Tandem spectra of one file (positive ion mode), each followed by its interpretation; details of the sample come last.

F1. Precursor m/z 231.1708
>50%: 156.139 [C9H18NO+] 139.112 [C9H15O+]
20-50%: 138.128 [C9H16N+]
5-20%: 231.170 [precursor] 171.138 [C10H19O2+] 167.107 [C10H15O2+] 103.051 [C3H7N2O2+] 83.050 [C5H7O+] 121.102 [C9H13+] 97.065 [C6H9O+]
-> C11H23N2O3+; most likely C11H22N2O3 as [M+H]+. No structure assigned. It comes off at 259 s.

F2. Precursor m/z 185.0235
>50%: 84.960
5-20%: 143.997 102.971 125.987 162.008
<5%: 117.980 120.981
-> Reads as calcium adduct ion (CaC5H9N2O3+). It comes off at 375 s.

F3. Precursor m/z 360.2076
>50%: 360.208 [precursor]
20-50%: 233.133 [C18H17+] 91.055 [C7H7+]
5-20%: 317.202 [C22H25N2+] 105.070 [C8H9+] 117.070 [C9H9+] 191.086 [C15H11+] 343.181 [C23H23N2O+] 218.109 [C17H14+•]
<5%: 155.086 [C12H11+]
-> C23H26N3O+; most likely C23H25N3O as [M+H]+. No structure assigned. It comes off at 388 s.

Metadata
Sample origin: Mus musculus
Mass spectrometer: Q Exactive
Preparation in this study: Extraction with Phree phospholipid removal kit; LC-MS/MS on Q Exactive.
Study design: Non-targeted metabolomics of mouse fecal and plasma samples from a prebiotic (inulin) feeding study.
This injection: material: plasma; treatment: inulin prebiotic; extract: Phree phospholipid removal kit
Dataset: Plasma and Fecal Samples
